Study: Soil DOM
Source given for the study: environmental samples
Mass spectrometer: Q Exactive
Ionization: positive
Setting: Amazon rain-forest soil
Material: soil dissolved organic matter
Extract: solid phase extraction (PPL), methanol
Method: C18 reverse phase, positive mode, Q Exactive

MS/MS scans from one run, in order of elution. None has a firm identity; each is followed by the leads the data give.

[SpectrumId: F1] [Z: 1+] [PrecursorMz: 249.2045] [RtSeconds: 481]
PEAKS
(84.9595, 16)
(97.1008, 11) <C7H13+>
(101.0957, 9) <C6H13O+>
(115.1113, 100) <C7H15O+>
(117.0904, 60) <C6H13O2+>
(121.0280, 16)
(125.9857, 4)
(143.9962, 11)
(149.0592, 56)
(173.1529, 73) <C10H21O2+>
(175.1117, 3)
(189.0898, 13)
(203.1047, 4)
(231.1371, 3)
Call: Ion C13H29O4+, likely [M+H]+ of C13H28O4; structure open. Likely class: Organooxygen compounds. Confidence 0.81.

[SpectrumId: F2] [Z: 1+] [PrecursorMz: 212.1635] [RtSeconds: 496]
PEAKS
(81.0697, 19) <C6H9+>
(83.0854, 18) <C6H11+>
(88.9523, 100)
(93.0696, 17) <C7H9+>
(106.9627, 25)
(107.0851, 18) <C8H11+>
(121.1005, 7) <C9H13+>
(124.9733, 7)
(129.9785, 18)
(147.9892, 48)
(149.1320, 47) <C11H17+>
(166.1582, 71) <C11H20N+>
(167.1422, 17) <C11H19O+>
(212.1637, 79) <precursor>
Call: Composition C12H22NO2+; not identified further. A better scan would help confirm this. Confidence 0.98.

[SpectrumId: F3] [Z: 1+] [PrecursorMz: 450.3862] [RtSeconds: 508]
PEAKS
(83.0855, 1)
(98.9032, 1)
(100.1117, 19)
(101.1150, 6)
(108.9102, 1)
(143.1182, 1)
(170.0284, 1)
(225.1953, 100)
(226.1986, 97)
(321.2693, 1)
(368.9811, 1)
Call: Best ion formula, uncertain: C26H49N4O2+. What was isolated is the M+1 isotope of that ion. Confidence 0.57.

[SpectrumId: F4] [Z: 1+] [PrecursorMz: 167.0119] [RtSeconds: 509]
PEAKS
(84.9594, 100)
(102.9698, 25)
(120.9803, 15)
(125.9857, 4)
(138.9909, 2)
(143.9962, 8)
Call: Likely inorganic or metal-containing ion. Confidence 0.80.

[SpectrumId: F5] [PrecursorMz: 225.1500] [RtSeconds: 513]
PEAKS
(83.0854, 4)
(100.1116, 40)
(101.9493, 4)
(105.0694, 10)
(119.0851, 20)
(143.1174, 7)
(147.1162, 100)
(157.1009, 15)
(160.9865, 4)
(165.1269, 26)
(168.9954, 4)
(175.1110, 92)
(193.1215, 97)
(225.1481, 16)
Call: Fragments with one fitting formula: 157.1009 C12H13+, 147.1162 C11H15+, 119.0851 C9H11+, 105.0694 C8H9+.

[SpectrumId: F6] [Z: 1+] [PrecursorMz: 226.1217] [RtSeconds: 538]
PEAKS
(84.9594, 11)
(91.0539, 100) <C7H7+>
(102.9698, 2)
(114.9559, 1)
(116.0012, 1)
(134.0119, 1)
(143.9961, 6)
(148.0750, 9) <C9H10NO+>
(161.9690, 2)
(162.0067, 17)
(180.0170, 2)
(181.1004, 10) <C14H13+>
(185.0229, 2)
(226.1217, 15) <precursor>
Call: Best ion formula, uncertain: C15H16NO+. Confidence 0.82.

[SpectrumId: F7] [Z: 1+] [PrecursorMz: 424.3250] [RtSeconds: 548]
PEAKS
(81.0696, 7) <C6H9+>
(81.9041, 4)
(99.0800, 33) <C6H11O+>
(101.0958, 14) <C6H13O+>
(115.0747, 29) <C6H11O2+>
(117.0906, 18) <C6H13O2+>
(157.1218, 100) <C9H17O2+>
(165.9183, 4)
(215.1644, 5)
(256.9574, 4)
(343.2279, 5)
(407.2042, 6)
(407.2986, 14) <C21H43O7+>
Call: [M+NH4]+ of C21H42O7; best candidate, uncertain: C=CCOCC(C)OCC(C)OCC(C)OCC(C)OCC(C)OCC(C)O. Likely class: Organooxygen compounds. Confidence 0.62.
Chance of each structure for C21H42O7 [M+NH4]+: C=CCOCC(C)OCC(C)OCC(C)OCC(C)OCC(C)OCC(C)O 0.62; not listed 0.38

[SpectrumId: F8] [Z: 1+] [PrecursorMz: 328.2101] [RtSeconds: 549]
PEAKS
(139.0384, 61) <C7H7O3+>
(149.0954, 7) <C10H13O+>
(153.0540, 2)
(163.1117, 2)
(181.0488, 96)
(181.1208, 1)
(191.1063, 3)
(199.0592, 100) <C9H11O5+>
(209.1165, 25) <C12H17O3+>
(237.1122, 1)
(265.1771, 1)
(293.1730, 5) <C17H25O4+>
(328.2107, 8) <precursor>
Call: Ion C17H30NO5+, likely [M+NH4]+ of C17H26O5; structure open. Confidence 0.87.

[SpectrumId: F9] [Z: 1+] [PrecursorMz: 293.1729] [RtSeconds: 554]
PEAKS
(111.0435, 8) <C6H7O2+>
(125.0590, 4) <C7H9O2+>
(153.0541, 15) <C8H9O3+>
(163.0385, 4) <C9H7O3+>
(163.1112, 4)
(181.0487, 29) <C9H9O4+>
(181.1211, 6) <C11H17O2+>
(191.1059, 22) <C12H15O2+>
(195.1007, 5) <C11H15O3+>
(209.1164, 78) <C12H17O3+>
(219.1009, 11) <C13H15O3+>
(237.1112, 100) <C13H17O4+>
(265.1786, 7) <C16H25O3+>
(293.1686, 7)
Call: Ion C17H25O4+, likely [M+H]+ of C17H24O4; structure open. Confidence 0.84.

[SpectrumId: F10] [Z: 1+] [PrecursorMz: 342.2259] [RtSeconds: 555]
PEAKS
(142.0756, 3)
(153.0534, 3)
(209.1161, 66) <C12H17O3+>
(211.1478, 3)
(229.1589, 4)
(237.1111, 100)
(255.1218, 26) <C13H19O5+>
(293.1737, 24) <C17H25O4+>
(311.1834, 47) <C17H27O5+>
Call: Ion C18H32NO5+, likely [M+NH4]+ of C18H28O5; structure open. Confidence 0.85.

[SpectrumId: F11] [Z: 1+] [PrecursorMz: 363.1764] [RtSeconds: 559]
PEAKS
(175.0724, 23) <C9H12NaO2+>
(190.9064, 4)
(215.7560, 6)
(233.2198, 5)
(248.1007, 47) <C12H17NaO4+•>
(363.1759, 100) <precursor>
Call: Best ion formula, uncertain: C18H28NaO6+. Confidence 0.73.

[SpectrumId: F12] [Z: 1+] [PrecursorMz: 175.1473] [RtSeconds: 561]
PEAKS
(81.0698, 4) <C6H9+>
(88.0212, 39)
(91.0540, 5) <C7H7+>
(92.9495, 5)
(95.0852, 8) <C7H11+>
(105.0697, 5) <C8H9+>
(119.0848, 27) <C9H11+>
(130.0315, 24)
(133.1006, 39) <C10H13+>
(147.1160, 6) <C11H15+>
(155.1470, 4)
(175.1474, 100) <precursor>
Call: Composition C13H19+; not identified further. May be an in-source fragment. Confidence 1.00.

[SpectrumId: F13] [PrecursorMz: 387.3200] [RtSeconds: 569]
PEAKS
(115.0861, 100) <C5H11N2O+>
(116.0701, 11) <C5H10NO2+>
(141.0653, 2)
(168.9589, 2)
(251.2227, 1)
(272.1869, 2)
(333.2896, 2)
(351.3004, 9)
(369.3120, 14)
(387.3216, 7) <precursor>
Call: [M+H]+ of C21H42N2O4; a weak lead is 3-hydroxyhexadecanoyl ornithine, CCCCCCCCCCCCCC(O)CC(=O)NC(CCCN)C(=O)O or something close to it. Likely class: Carboxylic acids and derivatives. Confidence 0.62.
Chance of each structure for C21H42N2O4 [M+H]+: 3-hydroxyhexadecanoyl ornithine, CCCCCCCCCCCCCC(O)CC(=O)NC(CCCN)C(=O)O 0.62; not listed 0.38

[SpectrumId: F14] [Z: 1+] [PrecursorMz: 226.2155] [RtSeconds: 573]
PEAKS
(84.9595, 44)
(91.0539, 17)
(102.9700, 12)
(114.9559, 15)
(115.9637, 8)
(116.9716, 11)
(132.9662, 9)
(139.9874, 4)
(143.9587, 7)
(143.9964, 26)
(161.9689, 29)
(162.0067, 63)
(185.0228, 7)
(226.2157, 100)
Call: Best ion formula, uncertain: C14H28NO+. Another ion of the same compound would help confirm this. Much of the strong signal is not assigned to this ion.

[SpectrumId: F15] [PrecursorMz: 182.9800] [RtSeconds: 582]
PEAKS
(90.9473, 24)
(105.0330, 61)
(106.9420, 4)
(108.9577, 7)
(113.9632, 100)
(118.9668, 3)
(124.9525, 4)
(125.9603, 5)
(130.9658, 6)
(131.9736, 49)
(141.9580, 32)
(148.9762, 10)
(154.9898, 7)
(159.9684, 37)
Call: Likely inorganic or metal-containing ion. Confidence 0.80.

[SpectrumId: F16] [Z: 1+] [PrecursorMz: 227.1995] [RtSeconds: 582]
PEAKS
(81.0697, 28) <C6H9+>
(83.0853, 26) <C6H11+>
(85.0644, 17) <C5H9O+>
(90.9763, 100)
(95.0851, 99) <C7H11+>
(107.0850, 39) <C8H11+>
(109.1008, 86) <C8H13+>
(121.1005, 47) <C9H13+>
(123.1159, 43) <C9H15+>
(135.1162, 48)
(149.1317, 56) <C11H17+>
(151.1475, 94) <C11H19+>
(186.1846, 79)
(191.1786, 77) <C14H23+>
Call: Ion C14H27O2+, likely [M+H]+ of C14H26O2; structure open. Confidence 0.92.

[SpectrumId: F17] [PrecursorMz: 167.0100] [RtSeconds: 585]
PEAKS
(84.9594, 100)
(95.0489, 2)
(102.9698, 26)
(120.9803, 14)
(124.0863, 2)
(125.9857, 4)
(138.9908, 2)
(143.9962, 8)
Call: Likely calcium adduct ion: CaC3H8N2O2Na+. Confidence 0.86.

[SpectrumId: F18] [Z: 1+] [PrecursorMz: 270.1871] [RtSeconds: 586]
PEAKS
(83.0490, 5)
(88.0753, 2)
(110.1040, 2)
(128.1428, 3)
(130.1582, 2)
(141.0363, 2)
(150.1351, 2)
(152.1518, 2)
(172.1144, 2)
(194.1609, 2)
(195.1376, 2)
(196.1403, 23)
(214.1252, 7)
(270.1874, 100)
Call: Neutral losses: C4H8 to 214.1252. Fragments with one fitting formula: 130.1582 C8H20N+, 128.1428 C8H18N+, 88.0753 C4H10NO+, 83.0490 C5H7O+.

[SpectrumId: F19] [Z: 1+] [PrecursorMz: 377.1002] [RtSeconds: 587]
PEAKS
(96.1228, 5)
(113.9879, 5)
(174.1270, 11)
(233.0586, 100) <C16H9O2+>
(288.9056, 5)
(377.1008, 66) <precursor>
Call: Best ion formula, uncertain: C22H17O6+. Confidence 0.60.

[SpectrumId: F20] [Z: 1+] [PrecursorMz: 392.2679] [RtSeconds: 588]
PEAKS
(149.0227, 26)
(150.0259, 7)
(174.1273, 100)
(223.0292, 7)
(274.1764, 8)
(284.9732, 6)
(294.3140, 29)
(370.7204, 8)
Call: Formula candidates: C25H34N3O+, score 0.16. Fragments with one fitting formula: 174.1273 C12H16N+.

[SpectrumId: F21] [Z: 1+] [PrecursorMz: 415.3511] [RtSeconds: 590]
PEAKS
(84.0805, 25) <C5H10N+>
(129.1016, 100) <C6H13N2O+>
(130.0857, 31) <C6H12NO2+>
(144.1013, 8) <C7H14NO2+>
(155.0809, 6) <C7H11N2O2+>
(172.0961, 6) <C8H14NO3+>
(174.1270, 14) <C12H16N+>
(347.3041, 6) <C22H39N2O+>
(365.3142, 5) <C22H41N2O2+>
(366.2990, 5) <C22H40NO3+>
(383.3248, 10) <C22H43N2O3+>
(384.3090, 8) <C22H42NO4+>
(397.3391, 10)
(415.3514, 95) <precursor>
Call: [M+H]+ of C23H46N2O4; a weak lead is CCCCCCCCCCCCCCC(O)CC(=O)NC(CCCCN)C(=O)O or something close to it. Likely class: Carboxylic acids and derivatives. Confidence 0.51.
Chance of each structure for C23H46N2O4 [M+H]+: CCCCCCCCCCCCCCC(O)CC(=O)NC(CCCCN)C(=O)O 0.51; not listed 0.49

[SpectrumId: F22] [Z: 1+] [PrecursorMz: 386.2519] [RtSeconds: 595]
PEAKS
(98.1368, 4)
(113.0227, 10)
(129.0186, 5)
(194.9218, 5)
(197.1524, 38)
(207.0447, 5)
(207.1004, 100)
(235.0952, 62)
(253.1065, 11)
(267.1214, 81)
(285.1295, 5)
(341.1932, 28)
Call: Best ion formula, uncertain: C20H36NO6+.

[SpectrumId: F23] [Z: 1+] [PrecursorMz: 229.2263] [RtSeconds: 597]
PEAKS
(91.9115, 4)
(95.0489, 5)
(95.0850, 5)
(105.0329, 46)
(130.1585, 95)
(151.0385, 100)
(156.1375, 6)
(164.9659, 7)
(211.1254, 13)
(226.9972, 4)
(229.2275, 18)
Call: Ion C13H29N2O+, likely [M+H]+ of C13H28N2O; structure open.

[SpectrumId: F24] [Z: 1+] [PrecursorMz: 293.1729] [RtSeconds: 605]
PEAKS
(111.0435, 7) <C6H7O2+>
(125.0591, 3)
(153.0539, 15) <C8H9O3+>
(163.0382, 4) <C9H7O3+>
(163.1109, 3)
(181.0486, 28) <C9H9O4+>
(181.1213, 4) <C11H17O2+>
(191.1057, 20) <C12H15O2+>
(195.1006, 5) <C11H15O3+>
(209.1162, 73) <C12H17O3+>
(219.1006, 11) <C13H15O3+>
(237.1110, 100) <C13H17O4+>
(265.1783, 6) <C16H25O3+>
(293.1759, 4) <precursor>
Call: Ion C17H25O4+, likely [M+H]+ of C17H24O4; structure open. Confidence 0.84.

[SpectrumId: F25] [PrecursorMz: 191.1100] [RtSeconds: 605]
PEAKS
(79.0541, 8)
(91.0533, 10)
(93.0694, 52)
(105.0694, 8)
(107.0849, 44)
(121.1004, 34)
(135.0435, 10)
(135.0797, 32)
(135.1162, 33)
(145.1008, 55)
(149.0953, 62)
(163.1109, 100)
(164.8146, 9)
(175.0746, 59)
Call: Not annotated.

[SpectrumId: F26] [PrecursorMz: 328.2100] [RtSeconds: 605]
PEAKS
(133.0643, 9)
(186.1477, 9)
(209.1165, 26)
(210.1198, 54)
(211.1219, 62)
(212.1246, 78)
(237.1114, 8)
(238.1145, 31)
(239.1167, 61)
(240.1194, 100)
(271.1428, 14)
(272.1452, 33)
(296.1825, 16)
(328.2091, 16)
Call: Composition C17H30NO5+; not identified further. A better scan would help confirm this. Much of the strong signal is not assigned to this ion.

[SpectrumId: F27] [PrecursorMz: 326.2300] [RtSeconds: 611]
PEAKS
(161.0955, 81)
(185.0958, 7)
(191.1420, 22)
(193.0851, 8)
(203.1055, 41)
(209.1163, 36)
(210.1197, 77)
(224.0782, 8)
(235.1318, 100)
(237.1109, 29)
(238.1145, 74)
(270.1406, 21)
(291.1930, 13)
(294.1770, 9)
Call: Best ion formula, uncertain: C18H32NO4+. Much of the strong signal is not assigned to this ion.

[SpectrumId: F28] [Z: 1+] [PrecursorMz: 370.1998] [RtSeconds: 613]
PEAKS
(181.0489, 7) <C9H9O4+>
(209.1160, 79) <C12H17O3+>
(223.0739, 6) <C15H11O2+>
(235.0946, 5) <C13H15O4+>
(237.1114, 100) <C13H17O4+>
(251.0697, 8)
(267.1212, 5)
(269.1367, 42)
(279.1012, 7)
(293.1740, 19) <C17H25O4+>
(296.3304, 4)
(325.1993, 44)
(329.0828, 6)
(329.1697, 7)
Call: Best ion formula, uncertain: C22H28NO4+. Confidence 0.64.

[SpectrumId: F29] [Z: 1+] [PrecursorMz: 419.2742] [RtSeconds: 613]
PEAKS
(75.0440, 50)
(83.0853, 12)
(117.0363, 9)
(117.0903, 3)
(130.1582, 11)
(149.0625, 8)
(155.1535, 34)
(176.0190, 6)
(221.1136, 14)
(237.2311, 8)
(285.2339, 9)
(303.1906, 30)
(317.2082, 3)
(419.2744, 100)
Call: Fragments with one fitting formula: 155.1535 C9H19N2+, 130.1582 C8H20N+, 117.0903 C6H13O2+, 83.0853 C6H11+, 75.0440 C3H7O2+.
